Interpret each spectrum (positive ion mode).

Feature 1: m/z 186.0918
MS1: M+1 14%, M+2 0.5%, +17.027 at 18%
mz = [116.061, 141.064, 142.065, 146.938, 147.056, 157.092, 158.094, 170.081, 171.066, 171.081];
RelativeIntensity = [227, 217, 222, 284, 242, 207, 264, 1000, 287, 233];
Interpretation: Not annotated. Retention 1.8 min. Collision energy 15.

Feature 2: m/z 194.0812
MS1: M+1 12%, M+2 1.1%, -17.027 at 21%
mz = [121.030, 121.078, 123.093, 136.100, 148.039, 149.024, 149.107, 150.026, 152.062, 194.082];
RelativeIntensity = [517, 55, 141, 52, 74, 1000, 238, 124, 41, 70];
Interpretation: Ion formula probably C10H12NO3+. Retention 2.6 min. Collision energy 15.
Assigned peaks: 121.030 = C7H5O2+; 148.039 = C8H6NO2+; 149.024 = C8H5O3+; 194.082 = C10H12NO3+ precursor

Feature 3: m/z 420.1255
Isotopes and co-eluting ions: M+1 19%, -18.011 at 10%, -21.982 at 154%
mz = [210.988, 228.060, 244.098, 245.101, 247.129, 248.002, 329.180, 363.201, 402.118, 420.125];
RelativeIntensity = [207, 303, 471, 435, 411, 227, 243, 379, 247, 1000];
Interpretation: C18H23NNaO9+; most likely C18H23NO9 as [M+Na]+. No structure assigned. This ion alone may not settle the call. Retention 2.8 min. Collision energy 15.
Assigned peaks: 244.098 = C14H14NO3+; 247.129 = C13H20NaO3+; 248.002 = C5H7NNaO9+; 402.118 = C18H21NNaO8+; 420.125 = C18H23NNaO9+ precursor

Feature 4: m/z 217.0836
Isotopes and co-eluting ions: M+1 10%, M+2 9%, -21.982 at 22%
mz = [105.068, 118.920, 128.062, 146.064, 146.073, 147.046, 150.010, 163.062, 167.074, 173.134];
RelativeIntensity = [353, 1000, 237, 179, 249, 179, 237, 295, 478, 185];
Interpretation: Unknown. Retention 3.2 min. Collision energy 15.

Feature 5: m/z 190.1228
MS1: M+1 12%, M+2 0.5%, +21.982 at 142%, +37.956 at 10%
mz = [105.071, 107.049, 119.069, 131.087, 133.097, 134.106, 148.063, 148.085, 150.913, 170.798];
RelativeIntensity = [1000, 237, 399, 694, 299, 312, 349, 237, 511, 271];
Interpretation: Ion formula probably C12H16NO+. Much of the strong signal is not assigned to this ion. Retention 3.3 min. Collision energy 15.

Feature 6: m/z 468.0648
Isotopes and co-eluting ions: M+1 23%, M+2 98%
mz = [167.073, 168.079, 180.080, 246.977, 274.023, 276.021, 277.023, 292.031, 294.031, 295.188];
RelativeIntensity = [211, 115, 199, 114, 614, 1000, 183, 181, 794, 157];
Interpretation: Neutral losses: C6H8O6 to 292.031. Retention 3.8 min. Collision energy 15.

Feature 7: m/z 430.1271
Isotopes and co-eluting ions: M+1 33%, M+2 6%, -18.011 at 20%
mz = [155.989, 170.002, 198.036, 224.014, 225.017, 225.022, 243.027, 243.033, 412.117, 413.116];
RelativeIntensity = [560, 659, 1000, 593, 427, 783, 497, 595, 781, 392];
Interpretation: Neutral losses: H2O to 412.117. Tentative formulas, best first: C17H24N3O8S+ (83% of fragment height). Retention 4.2 min. Collision energy 15.

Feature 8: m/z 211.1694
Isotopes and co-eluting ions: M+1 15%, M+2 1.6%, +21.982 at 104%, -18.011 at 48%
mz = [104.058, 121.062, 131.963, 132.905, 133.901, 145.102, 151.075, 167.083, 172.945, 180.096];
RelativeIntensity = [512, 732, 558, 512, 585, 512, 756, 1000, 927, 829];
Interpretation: Ion formula probably C13H23O2+. This spectrum alone may not be enough to confirm it. Much of the strong signal is not assigned to this ion. Retention 4.5 min. Collision energy 15.

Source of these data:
Instrument: Waters SYNAPT G2-S
